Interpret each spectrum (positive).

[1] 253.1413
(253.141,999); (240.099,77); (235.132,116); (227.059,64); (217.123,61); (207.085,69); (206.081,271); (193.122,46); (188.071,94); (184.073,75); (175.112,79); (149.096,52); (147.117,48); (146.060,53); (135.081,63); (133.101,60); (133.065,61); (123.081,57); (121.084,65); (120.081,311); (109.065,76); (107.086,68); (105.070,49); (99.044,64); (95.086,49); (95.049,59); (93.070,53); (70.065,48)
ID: Losses from the precursor: H2O to 235.132. Fragments with one fitting formula: 120.081 C8H10N+, 95.086 C7H11+, 70.065 C4H8N+. Commonly read as 120.081 (phenylalanine immonium), 70.065 (proline immonium), though other structures fit. It comes off at 133 s.

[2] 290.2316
(273.133,225); (255.123,646); (237.112,999); (227.164,236) <C13H23O3+ (C2H9NO lost)>; (209.154,910) <C13H21O2+ (C2H11NO2 lost)>; (202.107,243); (197.071,213); (195.102,584); (191.107,242); (173.133,188) <C13H17+>; (167.107,189); (153.091,268) <C9H13O2+>; (151.112,253) <C10H15O+>; (149.096,209) <C10H13O+>; (135.081,208) <C9H11O+>; (133.101,312); (127.112,253) <C8H15O+>; (127.075,301) <C7H11O2+>; (125.096,324); (123.081,347); (119.086,193) <C9H11+>; (111.080,266) <C7H11O+>; (109.101,234) <C8H13+>; (109.065,231) <C7H9O+>; (99.044,478) <C5H7O2+>; (85.065,196) <C5H9O+>; (81.070,258) <C6H9+>; (71.050,242) <C4H7O+>
ID: Best ion formula, uncertain: C15H32NO4+. It comes off at 134 s.

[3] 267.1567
(267.157,999) <precursor>; (249.148,48) <C13H22NaO3+ (H2O lost)>; (249.111,33); (232.126,32); (231.121,137); (221.153,14); (214.115,37); (213.112,178); (203.143,16); (191.107,20); (189.127,19) <C13H17O+ (H7NaO3 lost)>; (176.100,22); (175.097,130) <C8H15O4+ (C5H9Na lost)>; (173.096,18); (171.117,19) <C13H15+ (H9NaO4 lost)>; (167.107,17) <C10H15O2+>; (157.086,54) <C8H13O3+>; (149.096,23) <C10H13O+>; (145.101,18) <C11H13+>; (139.075,20) <C8H11O2+>; (129.091,17) <C7H13O2+>; (123.080,14); (111.081,74) <C7H11O+>; (109.065,22) <C7H9O+>; (99.044,23) <C5H7O2+>; (83.086,95) <C6H11+>; (69.070,15) <C5H9+>; (55.055,17) <C4H7+>
ID: C13H24NaO4+; most likely C13H24O4 as [M+Na]+. No structure assigned. It comes off at 135 s.

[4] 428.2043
(428.203,205) <precursor>; (410.194,55) <C17H33NO8P+ (H2O lost)>; (320.102,31); (249.112,24); (245.139,21); (184.073,999) <C5H15NO4P+>; (125.096,27); (125.000,49) <C2H6O4P+>; (104.107,903) <C5H14NO+>; (86.097,160) <C5H12N+>; (60.081,51) <C3H10N+>
ID: Likely the lipid LPC 9:1;O2 (C17H34NO9P, [M+H]+). It comes off at 136 s.

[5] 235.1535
(217.144,472) <C11H21O4+ (H2O lost)>; (143.107,262) <C8H15O2+ (C3H8O3 lost)>; (126.099,22); (125.096,999); (107.086,310) <C8H11+>; (97.101,987) <C7H13+>; (83.086,304) <C6H11+>; (83.049,33); (81.070,125) <C6H9+>; (79.054,207) <C6H7+>; (69.070,73) <C5H9+>; (69.034,74) <C4H5O+>; (67.055,81) <C5H7+>; (57.034,49) <C3H5O+>; (55.055,329) <C4H7+>; (55.018,27)
ID: Tentatively the lipid MG 8:0;O (C11H22O5, [M+H]+). It comes off at 136 s.

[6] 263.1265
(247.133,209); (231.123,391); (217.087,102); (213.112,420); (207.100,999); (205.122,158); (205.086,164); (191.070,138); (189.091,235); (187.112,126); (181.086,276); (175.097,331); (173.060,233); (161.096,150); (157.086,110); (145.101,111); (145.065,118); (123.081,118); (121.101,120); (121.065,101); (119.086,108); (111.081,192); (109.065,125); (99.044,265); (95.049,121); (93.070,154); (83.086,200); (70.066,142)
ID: Fragments with one fitting formula: 145.101 C11H13+, 121.065 C8H9O+, 119.086 C9H11+, 111.081 C7H11O+, 95.049 C6H7O+, 93.070 C7H9+, 83.086 C6H11+, 70.066 C4H8N+. It comes off at 137 s.

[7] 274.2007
(274.202,381) <precursor>; (239.128,224); (221.118,167); (215.128,999) <C11H19O4+ (C3H9N lost)>; (211.133,124) <C12H19O3+ (C2H9NO lost)>; (209.117,67); (199.096,72); (195.101,76); (193.122,88) <C12H17O2+ (C2H11NO2 lost)>; (181.086,65); (179.107,66) <C11H15O2+ (C3H13NO2 lost)>; (173.118,91) <C9H17O3+>; (153.091,145); (133.101,62); (127.075,81) <C7H11O2+>; (125.096,119); (119.086,74) <C9H11+>; (111.080,126) <C7H11O+>; (109.101,119) <C8H13+>; (107.086,69) <C8H11+>; (99.044,130) <C5H7O2+>; (95.086,109) <C7H11+>; (95.049,139) <C6H7O+>; (93.070,74) <C7H9+>; (86.060,95) <C4H8NO+>; (81.070,74) <C6H9+>; (70.065,67) <C4H8N+>; (67.055,78) <C5H7+>
ID: C14H28NO4+; most likely C14H28NO4 as [M]+. No structure assigned. It comes off at 138 s.
Structure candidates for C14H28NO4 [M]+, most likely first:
- 2-(8-carboxyoctanoyloxy)ethyl-trimethylazanium, C[N+](C)(C)CCOC(=O)CCCCCCCC(=O)O (in silico) 0.11
- other 0.89

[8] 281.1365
(281.136,999) <precursor>; (263.164,22); (263.127,33) <C13H20NaO4+ (H2O lost)>; (245.154,20); (235.085,114); (231.054,26); (217.075,220); (203.107,20) <C13H15O2+ (H7NaO3 lost)>; (199.064,38); (177.091,26) <C11H13O2+>; (175.112,21) <C12H15O+>; (165.089,81) <C8H14NaO2+>; (139.037,73) <C5H8NaO3+>; (135.080,28) <C9H11O+>; (133.101,20); (127.112,25) <C8H15O+>; (123.080,25); (111.081,27) <C7H11O+>; (109.065,30) <C7H9O+>; (107.086,24) <C8H11+>; (99.044,48) <C5H7O2+>; (97.065,18) <C6H9O+>; (95.086,24) <C7H11+>; (95.049,21) <C6H7O+>; (93.070,22) <C7H9+>; (81.070,25) <C6H9+>; (71.049,25) <C4H7O+>; (70.065,22)
ID: Best ion formula, uncertain: C13H22NaO5+. Another ion of the same compound would help confirm this. It comes off at 140 s.

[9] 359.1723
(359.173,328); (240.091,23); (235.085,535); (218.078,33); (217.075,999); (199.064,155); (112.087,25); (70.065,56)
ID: Likely metal adduct ion. This scan alone may not settle the call. It comes off at 141 s.

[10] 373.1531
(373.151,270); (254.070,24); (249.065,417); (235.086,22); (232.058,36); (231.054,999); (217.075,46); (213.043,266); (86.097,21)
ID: Likely metal adduct ion. It comes off at 141 s.

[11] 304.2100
(269.137,267); (251.127,236); (249.185,361); (179.071,203); (172.133,402) <C9H18NO2+>; (165.127,203) <C11H17O+>; (164.071,329) <C9H10NO2+>; (163.112,405) <C11H15O+>; (149.096,364) <C10H13O+>; (147.117,309); (143.106,278) <C8H15O2+>; (139.039,999) <C7H7O3+>; (137.060,985) <C8H9O2+>; (127.075,404) <C7H11O2+>; (125.096,446); (123.117,202) <C9H15+>; (121.101,300); (109.101,255) <C8H13+>; (109.065,198) <C7H9O+>; (107.086,422) <C8H11+>; (105.070,206) <C8H9+>; (99.044,439) <C5H7O2+>; (97.065,249) <C6H9O+>; (95.086,285) <C7H11+>; (93.070,230) <C7H9+>; (85.065,212) <C5H9O+>; (81.070,293) <C6H9+>; (71.049,230) <C4H7O+>
ID: Best ion formula, uncertain: C15H30NO5+. This scan alone may not settle the call. It comes off at 142 s.

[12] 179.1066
(179.107,410) <precursor>; (161.096,335) <C11H13O+ (H2O lost)>; (151.112,102) <C10H15O+ (CO lost)>; (147.044,106); (143.086,60) <C11H11+ (2 H2O lost)>; (137.096,128) <C9H13O+ (C2H2O lost)>; (135.081,69) <C9H11O+ (C2H4O lost)>; (133.101,578); (121.065,130) <C8H9O+ (C3H6O lost)>; (120.053,76); (119.086,232) <C9H11+ (C2H4O2 lost)>; (119.049,424) <C8H7O+ (C3H8O lost)>; (109.101,59) <C8H13+ (C3H2O2 lost)>; (109.065,78) <C7H9O+ (C4H6O lost)>; (107.086,170) <C8H11+ (C3H4O2 lost)>; (105.070,296) <C8H9+ (C3H6O2 lost)>; (97.991,60); (97.028,999) <C5H5O2+ (C6H10 lost)>; (95.086,78) <C7H11+ (C4H4O2 lost)>; (95.049,101) <C6H7O+ (C5H8O lost)>; (93.070,198) <C7H9+ (C4H6O2 lost)>; (91.054,235) <C7H7+ (C4H8O2 lost)>; (81.070,190) <C6H9+ (C5H6O2 lost)>; (79.054,62) <C6H7+>; (71.049,86) <C4H7O+>; (69.034,81) <C4H5O+>; (58.066,148); (56.965,137)
ID: C11H15O2+; most likely C11H14O2 as [M+H]+. No structure assigned. It comes off at 146 s.

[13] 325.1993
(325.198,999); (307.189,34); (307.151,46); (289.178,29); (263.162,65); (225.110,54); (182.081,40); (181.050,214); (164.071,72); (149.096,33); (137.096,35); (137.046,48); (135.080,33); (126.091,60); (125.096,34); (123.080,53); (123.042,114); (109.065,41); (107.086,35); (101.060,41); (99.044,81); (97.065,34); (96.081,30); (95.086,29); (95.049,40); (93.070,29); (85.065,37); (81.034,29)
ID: Losses from the precursor: H2O to 307.189, 2 H2O to 289.178. Fragments with one fitting formula: 149.096 C10H13O+, 107.086 C8H11+, 101.060 C5H9O2+, 96.081 C6H10N+, 95.086 C7H11+, 93.070 C7H9+, 85.065 C5H9O+, 81.034 C5H5O+. It comes off at 148 s.

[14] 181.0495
(181.050,999) <precursor>; (171.065,217); (163.112,27); (163.075,23); (153.055,24) <C8H9O3+ (CO lost)>; (150.062,18); (142.026,26) <C6H6O4+•>; (138.031,26) <C7H6O3+•>; (135.117,24); (135.081,32); (125.060,38) <C7H9O2+ (C2O2 lost)>; (123.081,20); (121.101,108); (121.065,20); (111.044,40) <C6H7O2+ (C3H2O2 lost)>; (110.036,47) <C6H6O2+•>; (107.086,36); (97.065,45) <C6H9O+ (C3O3 lost)>; (95.049,39) <C6H7O+ (C3H2O3 lost)>; (93.070,32) <C7H9+ (C2O4 lost)>; (93.034,21) <C6H5O+ (C3H4O3 lost)>; (85.029,65) <C4H5O2+ (C5H4O2 lost)>; (82.042,28); (79.054,17) <C6H7+>; (69.034,18) <C4H5O+>; (67.055,41) <C5H7+>; (65.039,86) <C5H5+>; (56.965,32)
ID: Tentatively Syringic acid, COc1cc(C(=O)O)cc(OC)c1O (C9H10O5, [M+H-H2O]+). It comes off at 148 s.
Structure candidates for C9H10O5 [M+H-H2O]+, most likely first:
- Syringic acid, COc1cc(C(=O)O)cc(OC)c1O 0.56
- 3-Hydroxy-4,5-dimethoxybenzoic acid, COc1cc(C(=O)O)cc(O)c1OC 0.05
- other 0.39

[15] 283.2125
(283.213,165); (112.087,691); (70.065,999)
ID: Candidate ion formulas, none certain: C14H27N4O2+ (score 0.67, explains 86%). If right, neutral C14H26N4O2, [M+H]+. Assuming C14H27N4O2+: fragment formulas: 112.087 C5H10N3+, 70.065 C4H8N+. It comes off at 149 s.

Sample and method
Organism or sample type: Homo sapiens
Instrument: Q Exactive
Preparation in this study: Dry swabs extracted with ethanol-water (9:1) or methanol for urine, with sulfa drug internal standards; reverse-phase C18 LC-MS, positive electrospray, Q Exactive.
This injection: extract: ethanol-water (9:1); method: C18 positive ESI, Q Exactive; material: feces; clinical group: healthy
Study: Amerindians UrbanizationGradient
Keywords: feces, urine, skin, urban
Accession: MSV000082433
